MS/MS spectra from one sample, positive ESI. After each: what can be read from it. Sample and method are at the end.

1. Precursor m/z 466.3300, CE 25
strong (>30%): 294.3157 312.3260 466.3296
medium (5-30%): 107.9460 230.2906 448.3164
Ion formula C23H49NO6P+; adduct and structure open. It comes off at 3.0 min.

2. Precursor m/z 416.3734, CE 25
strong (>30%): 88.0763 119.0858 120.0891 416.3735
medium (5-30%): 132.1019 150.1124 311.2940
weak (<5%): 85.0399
Tentatively CCCCCCCCCCCCCCCCCC(=O)OCCN(CCO)CCO or a related isomer (C24H49NO4, [M+H]+). Likely class: Fatty Acyls. A better scan would help confirm this. Confidence 0.62. It comes off at 3.0 min.
Candidates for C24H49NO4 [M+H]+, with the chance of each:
- CCCCCCCCCCCCCCCCCC(=O)OCCN(CCO)CCO (62%)
- something else (38%)
Peak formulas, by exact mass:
- m/z 88.0763 C4H10NO+
- m/z 119.0858 C9H11+
- m/z 132.1019 C6H14NO2+
- m/z 150.1124 C6H16NO3+
- m/z 416.3735 C24H50NO4+ precursor

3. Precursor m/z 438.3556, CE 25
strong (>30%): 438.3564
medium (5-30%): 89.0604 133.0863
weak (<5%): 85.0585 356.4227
Tentatively CCCCCCCCCCCCCCCCCC(=O)OCCN(CCO)CCO or a related isomer (C24H49NO4, [M+Na]+). Likely class: Fatty Acyls. Another ion of the same compound would help confirm this. Confidence 0.61. It comes off at 3.0 min.

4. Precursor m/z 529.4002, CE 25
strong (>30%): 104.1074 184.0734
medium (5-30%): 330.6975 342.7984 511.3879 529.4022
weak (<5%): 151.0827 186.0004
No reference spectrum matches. Tentative formulas, best first: C32H53N2O4+ 0.89. The first would be C32H52N2O4 as [M+H]+. Low-mass fragments fit 104.1074 C5H14NO+. Commonly read as 104.1074 (choline), though other structures fit. It comes off at 2.7 min.

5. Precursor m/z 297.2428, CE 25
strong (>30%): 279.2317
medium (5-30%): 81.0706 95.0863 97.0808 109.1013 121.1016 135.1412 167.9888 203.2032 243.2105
Ion formula C18H33O3+; adduct and structure open. A better scan would help confirm this. It comes off at 3.1 min.

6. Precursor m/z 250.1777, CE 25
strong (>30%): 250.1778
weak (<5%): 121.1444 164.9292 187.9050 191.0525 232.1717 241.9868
Ion formula C13H25NNaO2+; adduct and structure open. Another ion of the same compound would help confirm this. It comes off at 2.8 min.

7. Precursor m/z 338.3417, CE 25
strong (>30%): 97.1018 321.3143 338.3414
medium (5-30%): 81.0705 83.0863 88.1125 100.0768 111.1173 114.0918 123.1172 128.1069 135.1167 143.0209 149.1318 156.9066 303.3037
Ion formula C22H44NO+; adduct and structure open. Confidence 0.98. It comes off at 2.8 min.
Peak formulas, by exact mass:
- m/z 81.0705 C6H9+
- m/z 83.0863 C6H11+
- m/z 88.1125 C5H14N+
- m/z 97.1018 C7H13+
- m/z 100.0768 C5H10NO+
- m/z 111.1173 C8H15+
- m/z 114.0918 C6H12NO+
- m/z 123.1172 C9H15+
- m/z 128.1069 C7H14NO+
- m/z 135.1167 C10H15+
- m/z 338.3414 C22H44NO+ precursor

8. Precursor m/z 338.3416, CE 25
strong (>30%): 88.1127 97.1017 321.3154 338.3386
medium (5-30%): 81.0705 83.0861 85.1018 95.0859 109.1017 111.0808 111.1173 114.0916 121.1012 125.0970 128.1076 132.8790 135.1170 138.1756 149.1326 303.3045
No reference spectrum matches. No formula scored well. Mass differences fit NH3 to 321.3154. Low-mass fragments fit 135.1170 C10H15+, 128.1076 C7H14NO+, 125.0970 C8H13O+, 121.1012 C9H13+, 114.0916 C6H12NO+, 111.1173 C8H15+, 111.0808 C7H11O+, 109.1017 C8H13+, 97.1017 C7H13+, 95.0859 C7H11+, 88.1127 C5H14N+, 85.1018 C6H13+, 83.0861 C6H11+, 81.0705 C6H9+. It comes off at 2.9 min.

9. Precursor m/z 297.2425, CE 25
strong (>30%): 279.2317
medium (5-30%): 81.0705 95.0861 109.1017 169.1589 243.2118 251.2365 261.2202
Ion formula C18H33O3+; adduct and structure open. It comes off at 2.9 min.

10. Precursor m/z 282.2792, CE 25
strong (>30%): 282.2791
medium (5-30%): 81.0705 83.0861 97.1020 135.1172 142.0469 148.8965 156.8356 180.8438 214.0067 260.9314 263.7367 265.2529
Ion formula C18H36NO+; adduct and structure open. It comes off at 2.9 min.

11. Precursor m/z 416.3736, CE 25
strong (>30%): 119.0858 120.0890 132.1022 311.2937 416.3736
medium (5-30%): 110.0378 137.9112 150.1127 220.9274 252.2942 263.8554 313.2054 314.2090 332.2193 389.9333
Tentatively CCCCCCCCCCCCCCCCCC(=O)OCCN(CCO)CCO or a related isomer (C24H49NO4, [M+H]+). Likely class: Fatty Acyls. A better scan would help confirm this. Confidence 0.58. It comes off at 2.8 min.
Candidates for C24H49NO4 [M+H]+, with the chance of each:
- CCCCCCCCCCCCCCCCCC(=O)OCCN(CCO)CCO (58%)
- something else (42%)
Peak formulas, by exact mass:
- m/z 119.0858 C9H11+
- m/z 132.1022 C6H14NO2+
- m/z 150.1127 C6H16NO3+
- m/z 416.3736 C24H50NO4+ precursor

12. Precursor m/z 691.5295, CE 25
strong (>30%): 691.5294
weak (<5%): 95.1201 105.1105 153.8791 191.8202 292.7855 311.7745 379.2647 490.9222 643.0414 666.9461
Reads as inorganic or metal-containing ion. Confidence 0.65. It comes off at 2.9 min.

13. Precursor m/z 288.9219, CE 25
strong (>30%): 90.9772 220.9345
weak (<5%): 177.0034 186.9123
Reads as inorganic or metal-containing ion. Confidence 0.65. It comes off at 2.9 min.

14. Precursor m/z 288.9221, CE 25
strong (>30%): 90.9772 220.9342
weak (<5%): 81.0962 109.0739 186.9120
Reads as inorganic or metal-containing ion. Confidence 0.65. It comes off at 3.0 min.

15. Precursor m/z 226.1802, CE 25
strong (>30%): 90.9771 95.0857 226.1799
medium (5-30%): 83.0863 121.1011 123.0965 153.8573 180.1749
C13H24NO2+; most likely C13H23NO2 as [M+H]+. No structure assigned. It comes off at 3.0 min.

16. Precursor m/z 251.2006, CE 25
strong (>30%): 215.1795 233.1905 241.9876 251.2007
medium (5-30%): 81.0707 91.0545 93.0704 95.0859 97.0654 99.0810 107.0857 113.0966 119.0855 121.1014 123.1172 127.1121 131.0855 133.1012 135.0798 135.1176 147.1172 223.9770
Ion formula C16H27O2+; adduct and structure open. Confidence 0.91. It comes off at 2.7 min.
Peak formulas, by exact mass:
- m/z 81.0707 C6H9+
- m/z 91.0545 C7H7+
- m/z 93.0704 C7H9+
- m/z 95.0859 C7H11+
- m/z 97.0654 C6H9O+
- m/z 99.0810 C6H11O+
- m/z 107.0857 C8H11+
- m/z 113.0966 C7H13O+
- m/z 119.0855 C9H11+
- m/z 121.1014 C9H13+
- m/z 123.1172 C9H15+
- m/z 127.1121 C8H15O+
- m/z 131.0855 C10H11+
- m/z 133.1012 C10H13+
- m/z 135.1176 C10H15+
- m/z 147.1172 C11H15+
- m/z 215.1795 C16H23+ (loss of 2 H2O)
- m/z 233.1905 C16H25O+ (loss of H2O)
- m/z 251.2007 C16H27O2+ precursor

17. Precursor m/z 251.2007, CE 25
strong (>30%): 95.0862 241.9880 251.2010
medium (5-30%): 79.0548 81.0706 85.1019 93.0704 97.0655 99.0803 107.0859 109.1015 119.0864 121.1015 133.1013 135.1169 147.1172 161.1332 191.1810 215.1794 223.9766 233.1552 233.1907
Ion formula C16H27O2+; adduct and structure open. Confidence 0.91. It comes off at 3.0 min.
Peak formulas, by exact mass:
- m/z 79.0548 C6H7+
- m/z 81.0706 C6H9+
- m/z 85.1019 C6H13+
- m/z 93.0704 C7H9+
- m/z 95.0862 C7H11+
- m/z 97.0655 C6H9O+
- m/z 99.0803 C6H11O+
- m/z 107.0859 C8H11+
- m/z 109.1015 C8H13+
- m/z 119.0864 C9H11+
- m/z 121.1015 C9H13+
- m/z 133.1013 C10H13+
- m/z 135.1169 C10H15+
- m/z 147.1172 C11H15+
- m/z 161.1332 C12H17+ (loss of C4H10O2)
- m/z 191.1810 C14H23+ (loss of C2H4O2)
- m/z 215.1794 C16H23+ (loss of 2 H2O)
- m/z 233.1907 C16H25O+ (loss of H2O)
- m/z 251.2010 C16H27O2+ precursor

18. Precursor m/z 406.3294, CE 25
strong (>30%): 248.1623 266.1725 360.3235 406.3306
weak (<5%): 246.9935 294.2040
Best ion formula, uncertain: C23H45NNaO3+. It comes off at 2.8 min.

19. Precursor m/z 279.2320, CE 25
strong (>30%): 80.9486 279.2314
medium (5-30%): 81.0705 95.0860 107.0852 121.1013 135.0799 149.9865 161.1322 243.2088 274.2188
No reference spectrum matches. No formula scored well. Low-mass fragments fit 121.1013 C9H13+, 95.0860 C7H11+, 81.0705 C6H9+. It comes off at 3.0 min.

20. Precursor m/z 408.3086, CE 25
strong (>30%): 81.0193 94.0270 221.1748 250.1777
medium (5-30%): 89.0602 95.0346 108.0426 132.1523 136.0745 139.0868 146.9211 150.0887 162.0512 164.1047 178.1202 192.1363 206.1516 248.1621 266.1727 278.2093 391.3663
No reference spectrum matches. No formula scored well. Low-mass fragments fit 139.0868 C7H11N2O+, 89.0602 C4H9O2+. It comes off at 2.8 min.

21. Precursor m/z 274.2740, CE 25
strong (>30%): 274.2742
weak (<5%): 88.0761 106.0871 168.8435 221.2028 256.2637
[M+H]+ of C16H35NO2; probably Lauryldiethanolamine, CCCCCCCCCCCCN(CCO)CCO or a near isomer. Confidence 0.82. It comes off at 2.9 min.
Candidates, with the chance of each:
- Lauryldiethanolamine, CCCCCCCCCCCCN(CCO)CCO as [M+H]+ (49%)
- Palmitic acid, CCCCCCCCCCCCCCCC(=O)O as [M+NH4]+ (5%)
- something else (46%)
Peak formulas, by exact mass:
- m/z 88.0761 C4H10NO+
- m/z 106.0871 C4H12NO2+
- m/z 256.2637 C16H34NO+ (loss of H2O)
- m/z 274.2742 C16H36NO2+ precursor

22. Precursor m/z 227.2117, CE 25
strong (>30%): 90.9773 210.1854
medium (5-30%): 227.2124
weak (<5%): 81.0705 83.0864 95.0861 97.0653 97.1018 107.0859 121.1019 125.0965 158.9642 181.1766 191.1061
Best ion formula, uncertain: C13H27N2O+. Confidence 0.79. The spectrum may be mixed. It comes off at 3.0 min.
Peak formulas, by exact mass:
- m/z 81.0705 C6H9+
- m/z 210.1854 C13H24NO+ (loss of NH3)
- m/z 227.2124 C13H27N2O+ precursor

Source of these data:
Acquired on: Thermo Q Exactive Orbitrap
Run details: run type: pooled QC; method: positive ion mode; material: Renal cancer cells (RCC4); chromatography: Reversed phase; ACQUITY UPLC CSH C18 (150 x 2.1mm,1.7um); sample source: Renal cancer cells (RCC4) Factor Value[Ion
Title: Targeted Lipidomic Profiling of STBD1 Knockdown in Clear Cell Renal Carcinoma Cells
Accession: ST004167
